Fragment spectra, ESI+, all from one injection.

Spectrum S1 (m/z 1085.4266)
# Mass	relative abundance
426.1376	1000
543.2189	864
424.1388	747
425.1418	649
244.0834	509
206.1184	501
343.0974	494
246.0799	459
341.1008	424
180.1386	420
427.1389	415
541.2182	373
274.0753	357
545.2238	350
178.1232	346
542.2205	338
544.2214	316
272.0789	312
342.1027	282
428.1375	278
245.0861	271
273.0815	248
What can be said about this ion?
The ion at 543.2189 would be the monomer if this is a proton-bound dimer. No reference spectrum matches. Formula: undetermined. tR 460 s.

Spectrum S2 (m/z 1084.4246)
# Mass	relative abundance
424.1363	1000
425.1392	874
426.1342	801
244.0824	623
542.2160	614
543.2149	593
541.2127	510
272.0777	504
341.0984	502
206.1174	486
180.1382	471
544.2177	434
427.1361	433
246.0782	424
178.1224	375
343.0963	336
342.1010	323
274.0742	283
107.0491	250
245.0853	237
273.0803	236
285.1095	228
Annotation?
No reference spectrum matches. Formula: undetermined. Small ions: 107.0491 C7H7O+. tR 460 s.

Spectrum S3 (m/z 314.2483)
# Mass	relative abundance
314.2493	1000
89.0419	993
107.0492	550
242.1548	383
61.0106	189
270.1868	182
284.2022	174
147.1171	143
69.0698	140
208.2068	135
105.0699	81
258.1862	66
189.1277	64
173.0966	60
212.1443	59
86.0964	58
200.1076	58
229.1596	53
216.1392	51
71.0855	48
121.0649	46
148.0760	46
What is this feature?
Tentative composition C21H32NO+. tR 461 s.

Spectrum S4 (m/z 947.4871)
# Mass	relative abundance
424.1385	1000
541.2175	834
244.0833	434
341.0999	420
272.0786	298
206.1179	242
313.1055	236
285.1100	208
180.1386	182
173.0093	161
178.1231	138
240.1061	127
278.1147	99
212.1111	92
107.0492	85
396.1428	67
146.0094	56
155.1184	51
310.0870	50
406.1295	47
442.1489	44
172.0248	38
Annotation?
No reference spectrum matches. Formula: undetermined. Small ions: 155.1184 C8H15N2O+, 107.0492 C7H7O+. tR 461 s.

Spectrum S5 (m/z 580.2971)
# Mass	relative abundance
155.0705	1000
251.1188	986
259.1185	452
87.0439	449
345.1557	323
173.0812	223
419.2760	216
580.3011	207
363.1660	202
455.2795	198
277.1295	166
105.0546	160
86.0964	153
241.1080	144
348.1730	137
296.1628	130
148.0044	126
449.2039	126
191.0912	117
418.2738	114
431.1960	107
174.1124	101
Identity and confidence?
Ion C26H46NO13+, likely [M+NH4]+ of C26H42O13; structure open. This scan alone may not settle the call. Estimated probability 0.92. tR 462 s.
Peak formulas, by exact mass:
- 87.0439 C4H7O2+
- 105.0546 C4H9O3+
- 155.0705 C8H11O3+
- 173.0812 C8H13O4+
- 174.1124 C8H16NO3+
- 191.0912 C8H15O5+
- 241.1080 C12H17O5+
- 259.1185 C12H19O6+
- 296.1628 C16H24O5+•
- 345.1557 C16H25O8+
- 363.1660 C16H27O9+
- 449.2039 C23H31NO8+•
- 580.3011 C26H46NO13+ (precursor)
Candidates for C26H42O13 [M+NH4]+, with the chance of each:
- CCOC(=O)CC(C)OC(=O)CC(C)OC(=O)CC(C)OC(=O)CC(C)OC(=O)CC(C)OC(=O)CC(C)O (in silico) (11%)
- other (89%)

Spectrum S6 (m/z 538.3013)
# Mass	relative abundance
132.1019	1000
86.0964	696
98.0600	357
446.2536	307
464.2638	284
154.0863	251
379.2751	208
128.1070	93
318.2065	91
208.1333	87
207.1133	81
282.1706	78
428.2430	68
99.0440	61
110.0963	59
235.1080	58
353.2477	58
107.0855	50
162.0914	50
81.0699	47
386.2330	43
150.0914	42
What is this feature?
Tentative composition C28H44NO9+. Estimated probability 0.57. tR 465 s.
Peak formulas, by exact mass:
- 81.0699 C6H9+
- 86.0964 C5H12N+
- 98.0600 C5H8NO+
- 99.0440 C5H7O2+
- 107.0855 C8H11+
- 110.0963 C7H12N+
- 128.1070 C7H14NO+
- 132.1019 C6H14NO2+
- 150.0914 C9H12NO+
- 154.0863 C8H12NO2+
- 162.0914 C10H12NO+
- 208.1333 C12H18NO2+
- 282.1706 C15H24NO4+
- 318.2065 C19H28NO3+
- 353.2477 C24H33O2+ (C4H11NO7 lost)
- 386.2330 C23H32NO4+ (C5H12O5 lost)
- 428.2430 C25H34NO5+ (C3H10O4 lost)
- 446.2536 C25H36NO6+ (C3H8O3 lost)
- 464.2638 C25H38NO7+ (C3H6O2 lost)
Candidates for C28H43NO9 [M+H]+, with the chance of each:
- CCC(=O)OC(C)C=CC(=O)NC1CC(C)C(CC=C(C)C=CC2OC(C)(O)C(O)C3(CO3)C2O)OC1C (15%)
- CC(=O)OC(C)C=CC(=O)NC1CC(C)C(CC=C(C)C=CC2CC(C)(O)CC(O)(CC(=O)O)O2)OC1C (6%)
- other (79%)

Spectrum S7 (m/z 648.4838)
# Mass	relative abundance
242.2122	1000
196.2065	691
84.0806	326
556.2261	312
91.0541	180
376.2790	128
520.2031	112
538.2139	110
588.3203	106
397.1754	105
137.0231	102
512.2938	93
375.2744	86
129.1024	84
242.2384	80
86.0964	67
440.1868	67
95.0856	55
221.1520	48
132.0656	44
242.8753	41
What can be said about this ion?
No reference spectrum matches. Tentative formulas, best first: C38H66NO7+, score 0.49. Small ions: 129.1024 C6H13N2O+, 95.0856 C7H11+, 91.0541 C7H7+, 86.0964 C5H12N+, 84.0806 C5H10N+. Often a marker: 91.0541 (benzyl or tropylium), 84.0806 (lysine or pipecolate immonium); isomers are possible. tR 465 s.

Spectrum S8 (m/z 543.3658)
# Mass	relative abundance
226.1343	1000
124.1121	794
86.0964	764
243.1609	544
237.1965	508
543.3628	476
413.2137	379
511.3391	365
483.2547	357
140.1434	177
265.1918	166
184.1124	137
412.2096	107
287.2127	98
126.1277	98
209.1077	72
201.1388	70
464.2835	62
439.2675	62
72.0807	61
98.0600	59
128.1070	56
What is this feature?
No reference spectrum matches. Formula: undetermined. Precursor loses CH4O to 511.3391. Small ions: 140.1434 C9H18N+, 128.1070 C7H14NO+, 126.1277 C8H16N+, 124.1121 C8H14N+, 98.0600 C5H8NO+, 86.0964 C5H12N+, 72.0807 C4H10N+. Often a marker: 86.0964 (leucine or isoleucine immonium); isomers are possible. tR 467 s.

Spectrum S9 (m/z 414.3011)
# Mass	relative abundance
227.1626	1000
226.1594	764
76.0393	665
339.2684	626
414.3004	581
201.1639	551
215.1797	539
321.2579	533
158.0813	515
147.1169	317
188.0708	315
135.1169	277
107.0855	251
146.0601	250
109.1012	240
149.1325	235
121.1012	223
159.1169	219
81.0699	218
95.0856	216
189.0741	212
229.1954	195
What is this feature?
The ion is C26H40NO3+. Estimated probability 0.97. tR 475 s.
Peak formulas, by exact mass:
- 76.0393 C2H6NO2+
- 81.0699 C6H9+
- 95.0856 C7H11+
- 107.0855 C8H11+
- 109.1012 C8H13+
- 121.1012 C9H13+
- 135.1169 C10H15+
- 146.0601 C9H8NO+
- 147.1169 C11H15+
- 149.1325 C11H17+
- 158.0813 C7H12NO3+
- 159.1169 C12H15+
- 188.0708 C11H10NO2+
- 201.1639 C15H21+
- 215.1797 C16H23+ (C10H17NO3 lost)
- 226.1594 C16H20N+ (C10H20O3 lost)
- 229.1954 C17H25+ (C9H15NO3 lost)
- 321.2579 C24H33+ (C2H7NO3 lost)
- 339.2684 C24H35O+ (C2H5NO2 lost)
- 414.3004 C26H40NO3+ (precursor)
Candidates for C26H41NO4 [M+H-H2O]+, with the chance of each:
- CC(CCC(=O)NCC(=O)O)C1CCC2C3CC=C4CC(O)CCC4(C)C3CCC12C (26%)
- other (74%)

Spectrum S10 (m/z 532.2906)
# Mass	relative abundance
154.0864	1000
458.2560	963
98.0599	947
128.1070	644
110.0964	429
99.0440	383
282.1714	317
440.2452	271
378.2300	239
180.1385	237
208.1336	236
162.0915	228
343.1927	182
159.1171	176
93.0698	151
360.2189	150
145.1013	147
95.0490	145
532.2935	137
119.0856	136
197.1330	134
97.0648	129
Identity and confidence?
Tentative composition C29H42NO8+. Estimated probability 0.58. tR 476 s.
Peak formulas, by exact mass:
- 93.0698 C7H9+
- 95.0490 C6H7O+
- 97.0648 C6H9O+
- 98.0599 C5H8NO+
- 99.0440 C5H7O2+
- 110.0964 C7H12N+
- 119.0856 C9H11+
- 128.1070 C7H14NO+
- 145.1013 C11H13+
- 154.0864 C8H12NO2+
- 159.1171 C12H15+
- 162.0915 C10H12NO+
- 180.1385 C11H18NO+
- 197.1330 C15H17+
- 208.1336 C12H18NO2+
- 532.2935 C29H42NO8+ (precursor)
Candidates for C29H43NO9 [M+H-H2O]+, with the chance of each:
- COC(=O)CC1CC2(CO2)C(O)C(C=CC(C)=CCC2OC(C)C(NC(=O)C=CC(C)OC(C)=O)CC2C)O1 (4%)
- CC(=O)OC(C)C=CC(=O)NC1CC(C)C(CC=C(C)C=CC2OC(C)(O)CC3(CO3)C2OC(C)=O)OC1C (in silico) (4%)
- COC1CC2(CO2)C(OC(C)=O)C(C=CC(C)=CCC2OC(C)C(NC(=O)C=CC(C)OC(C)=O)CC2C)O1 (3%)
- other (89%)

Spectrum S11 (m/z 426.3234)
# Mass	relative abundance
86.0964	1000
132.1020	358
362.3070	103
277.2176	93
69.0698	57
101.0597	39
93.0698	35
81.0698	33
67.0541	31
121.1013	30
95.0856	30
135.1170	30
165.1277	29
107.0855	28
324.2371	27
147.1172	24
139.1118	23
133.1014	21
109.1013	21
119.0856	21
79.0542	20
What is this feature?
Ion C24H44NO5+, likely [M+H]+ of C24H43NO5; structure open. Estimated probability 0.75. tR 478 s.
Peak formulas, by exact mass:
- 69.0698 C5H9+
- 86.0964 C5H12N+
- 132.1020 C6H14NO2+
- 362.3070 C23H40NO2+ (CH2O2 + H2O lost)

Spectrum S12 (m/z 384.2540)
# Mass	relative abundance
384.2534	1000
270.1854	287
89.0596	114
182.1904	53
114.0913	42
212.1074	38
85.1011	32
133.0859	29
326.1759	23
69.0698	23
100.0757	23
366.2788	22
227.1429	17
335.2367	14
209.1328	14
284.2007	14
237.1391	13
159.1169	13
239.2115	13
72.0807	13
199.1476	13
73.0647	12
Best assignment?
Tentative composition C24H34NO3+. Estimated probability 0.89. tR 478 s.
Peak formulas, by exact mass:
- 69.0698 C5H9+
- 72.0807 C4H10N+
- 73.0647 C4H9O+
- 85.1011 C6H13+
- 100.0757 C5H10NO+
- 114.0913 C6H12NO+
- 159.1169 C12H15+
- 182.1904 C12H24N+
- 199.1476 C15H19+ (C9H15NO3 lost)
- 209.1328 C16H17+ (C8H17NO3 lost)
- 212.1074 C14H14NO+ (C10H20O2 lost)
- 227.1429 C16H19O+ (C8H15NO2 lost)
- 270.1854 C18H24NO+ (C6H10O2 lost)
- 284.2007 C19H26NO+ (C5H8O2 lost)
- 326.1759 C20H24NO3+ (C4H10 lost)
- 384.2534 C24H34NO3+ (precursor)

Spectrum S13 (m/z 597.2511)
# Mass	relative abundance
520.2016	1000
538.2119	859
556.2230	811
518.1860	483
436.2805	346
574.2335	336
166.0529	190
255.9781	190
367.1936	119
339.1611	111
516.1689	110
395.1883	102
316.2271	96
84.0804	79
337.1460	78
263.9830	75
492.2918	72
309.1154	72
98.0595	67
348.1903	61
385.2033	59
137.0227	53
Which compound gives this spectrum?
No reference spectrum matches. Formula: undetermined. Small ions: 84.0804 C5H10N+. tR 482 s.

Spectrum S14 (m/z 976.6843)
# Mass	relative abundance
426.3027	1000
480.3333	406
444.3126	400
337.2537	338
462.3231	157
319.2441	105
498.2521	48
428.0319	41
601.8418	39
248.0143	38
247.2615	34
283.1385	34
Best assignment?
Likely Ala-CA, CC(NC(=O)CCC(C)C1CCC2C3C(O)CC4CC(O)CCC4(C)C3CC(O)C12C)C(=O)O or a close isomer (C27H45NO6, [2M+NH4]+). Likely class: Steroids and steroid derivatives. Another ion of the same compound would help confirm this. Estimated probability 0.88. tR 489 s.
Peak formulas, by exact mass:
- 337.2537 C24H33O+
- 426.3027 C30H38N2+•
- 444.3126 C27H42NO4+
- 462.3231 C27H44NO5+
- 480.3333 C27H46NO6+

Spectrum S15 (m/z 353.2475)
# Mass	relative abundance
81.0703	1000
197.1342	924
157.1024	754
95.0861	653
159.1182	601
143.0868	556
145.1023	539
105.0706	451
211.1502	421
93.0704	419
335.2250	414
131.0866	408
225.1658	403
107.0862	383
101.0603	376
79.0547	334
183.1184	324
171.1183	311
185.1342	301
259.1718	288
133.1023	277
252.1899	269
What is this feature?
Tentative composition C24H33O2+. Another ion of the same compound would help confirm this. tR 491 s.

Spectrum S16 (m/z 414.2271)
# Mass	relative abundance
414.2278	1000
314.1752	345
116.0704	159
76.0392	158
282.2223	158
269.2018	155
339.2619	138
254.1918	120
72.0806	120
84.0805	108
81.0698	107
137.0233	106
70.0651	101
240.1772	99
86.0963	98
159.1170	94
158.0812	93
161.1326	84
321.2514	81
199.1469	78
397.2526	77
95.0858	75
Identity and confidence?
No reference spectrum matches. Formula: undetermined. Small ions: 161.1326 C12H17+, 159.1170 C12H15+, 158.0812 C7H12NO3+, 116.0704 C5H10NO2+, 95.0858 C7H11+, 86.0963 C5H12N+, 84.0805 C5H10N+, 81.0698 C6H9+, 76.0392 C2H6NO2+, 72.0806 C4H10N+, 70.0651 C4H8N+. Often a marker: 86.0963 (leucine or isoleucine immonium), 84.0805 (lysine or pipecolate immonium), 70.0651 (proline immonium); isomers are possible. tR 492 s.

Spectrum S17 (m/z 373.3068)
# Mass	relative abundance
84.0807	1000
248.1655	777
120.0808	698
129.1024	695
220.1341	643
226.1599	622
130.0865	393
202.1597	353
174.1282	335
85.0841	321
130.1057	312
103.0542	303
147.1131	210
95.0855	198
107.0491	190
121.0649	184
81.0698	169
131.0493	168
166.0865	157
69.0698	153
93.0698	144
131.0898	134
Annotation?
Ion C20H41N2O4+, likely [M+H]+ of C20H40N2O4; structure open. Estimated probability 0.86. tR 493 s.
Peak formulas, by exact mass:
- 69.0698 C5H9+
- 81.0698 C6H9+
- 84.0807 C5H10N+
- 93.0698 C7H9+
- 95.0855 C7H11+
- 103.0542 C8H7+
- 107.0491 C7H7O+
- 120.0808 C8H10N+
- 121.0649 C8H9O+
- 129.1024 C6H13N2O+
- 130.0865 C6H12NO2+
- 131.0493 C9H7O+
- 147.1131 C6H15N2O2+
- 166.0865 C9H12NO2+
- 174.1282 C12H16N+ (C8H25NO4 lost)
- 202.1597 C14H20N+ (C6H21NO4 lost)

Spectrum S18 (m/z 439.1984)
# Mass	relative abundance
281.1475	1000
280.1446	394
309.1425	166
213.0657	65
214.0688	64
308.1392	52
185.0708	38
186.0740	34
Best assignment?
Ion C23H27N4O5+, likely [M+H]+ of C23H26N4O5; structure open. tR 494 s.

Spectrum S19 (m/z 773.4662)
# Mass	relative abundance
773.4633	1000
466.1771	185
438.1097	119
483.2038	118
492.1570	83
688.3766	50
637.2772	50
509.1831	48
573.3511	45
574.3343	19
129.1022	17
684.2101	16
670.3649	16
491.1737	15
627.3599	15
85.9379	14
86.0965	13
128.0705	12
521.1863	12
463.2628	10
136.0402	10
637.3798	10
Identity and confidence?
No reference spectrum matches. Formula: undetermined. Small ions: 129.1022 C6H13N2O+, 128.0705 C6H10NO2+, 86.0965 C5H12N+. tR 494 s.

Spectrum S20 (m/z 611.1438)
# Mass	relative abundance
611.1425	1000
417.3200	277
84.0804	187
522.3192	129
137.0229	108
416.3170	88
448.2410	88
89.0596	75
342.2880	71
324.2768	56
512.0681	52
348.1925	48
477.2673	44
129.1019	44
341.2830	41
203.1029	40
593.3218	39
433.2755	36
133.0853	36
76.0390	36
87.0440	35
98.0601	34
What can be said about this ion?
Tentative composition C24H36KN4O6S3+. Another ion of the same compound would help confirm this. tR 494 s.

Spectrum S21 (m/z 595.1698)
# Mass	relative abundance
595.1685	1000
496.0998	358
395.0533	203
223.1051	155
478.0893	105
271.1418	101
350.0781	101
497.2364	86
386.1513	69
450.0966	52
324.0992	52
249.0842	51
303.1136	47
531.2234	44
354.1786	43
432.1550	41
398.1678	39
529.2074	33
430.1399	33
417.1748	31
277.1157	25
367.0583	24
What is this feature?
[M+Na]+ of C24H36N4O6S3; a weak lead is CC=C1NC(=O)C2CSSSCCC=CC(CC(=O)NC(C(C)C)C(=O)N2)OC(=O)C(C(C)C)NC1=O or something close to it. Another ion of the same compound would help confirm this. Estimated probability 0.65. tR 495 s.
Peak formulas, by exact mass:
- 271.1418 C14H20N2NaO2+
- 386.1513 C18H25N3NaO3S+
- 395.0533 C15H20N2NaO3S3+
- 478.0893 C19H25N3NaO4S3+ (C5H11NO2 lost)
- 496.0998 C19H27N3NaO5S3+ (C5H9NO lost)
- 529.2074 C24H34N4NaO6S+ (H2S2 lost)
- 531.2234 C24H36N4NaO6S+ (S2 lost)
- 595.1685 C24H36N4NaO6S3+ (precursor)

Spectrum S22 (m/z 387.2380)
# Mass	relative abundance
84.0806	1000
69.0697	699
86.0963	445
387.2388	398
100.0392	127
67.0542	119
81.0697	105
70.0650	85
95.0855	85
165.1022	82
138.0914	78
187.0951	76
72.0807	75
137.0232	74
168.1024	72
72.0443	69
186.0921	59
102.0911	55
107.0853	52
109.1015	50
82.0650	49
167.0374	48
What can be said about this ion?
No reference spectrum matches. Formula: undetermined. Small ions: 168.1024 C9H14NO2+, 165.1022 C9H13N2O+, 138.0914 C8H12NO+, 107.0853 C8H11+, 102.0911 C5H12NO+, 100.0392 C4H6NO2+, 95.0855 C7H11+, 86.0963 C5H12N+, 84.0806 C5H10N+, 81.0697 C6H9+, 72.0807 C4H10N+, 72.0443 C3H6NO+, 70.0650 C4H8N+, 69.0697 C5H9+, 67.0542 C5H7+. Often a marker: 84.0806 (lysine or pipecolate immonium); isomers are possible. tR 498 s.

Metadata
Species: Burkholderia
Mass spectrometer: Orbitrap ID-X
Study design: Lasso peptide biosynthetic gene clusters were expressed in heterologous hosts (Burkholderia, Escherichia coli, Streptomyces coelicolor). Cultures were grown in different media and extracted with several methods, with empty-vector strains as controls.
Medium: 2S4G
Extract: butanol
Method: Orbitrap ID-X LC-MS/MS
Data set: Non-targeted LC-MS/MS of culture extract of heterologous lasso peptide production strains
